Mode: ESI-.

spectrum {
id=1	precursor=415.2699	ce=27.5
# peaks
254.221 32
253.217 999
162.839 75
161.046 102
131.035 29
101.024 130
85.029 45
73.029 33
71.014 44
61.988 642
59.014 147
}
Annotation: Ion formula probably C22H39O7-.
Fragment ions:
59.014 C2H3O2-
71.014 C3H3O2-
85.029 C4H5O2-
101.024 C4H5O3-
161.046 C6H9O5-
253.217 C16H29O2-

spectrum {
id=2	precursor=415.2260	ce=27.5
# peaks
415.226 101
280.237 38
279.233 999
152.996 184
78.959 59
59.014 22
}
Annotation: [M-H]- of C21H37O6P; a weak lead is CPA(18:2(9Z,12Z)/0:0), CCCCCC=CCC=CCCCCCCCC(=O)OCC1COP(=O)(O)O1 or something close to it.
Structure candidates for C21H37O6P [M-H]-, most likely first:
CPA(18:2(9Z,12Z)/0:0), CCCCCC=CCC=CCCCCCCCC(=O)OCC1COP(=O)(O)O1, p=69%
not listed, p=31%
Fragment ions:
78.959 O3P-
152.996 C3H6O5P-
279.233 C18H31O2-
415.226 C21H36O6P- (precursor)

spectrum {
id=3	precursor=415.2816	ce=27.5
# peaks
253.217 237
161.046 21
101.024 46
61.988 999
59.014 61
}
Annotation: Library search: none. Formula candidates: C21H39N2O6-, score 0.81. If C21H39N2O6-: assigned ions: 253.217 C16H29O2-, 101.024 C4H5O3-, 59.014 C2H3O2-.

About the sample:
Study organism: Zea mays
Acquired on: Q Exactive
Title: Reference metabolome of Zea mays, several tissues, redundant spectra removed
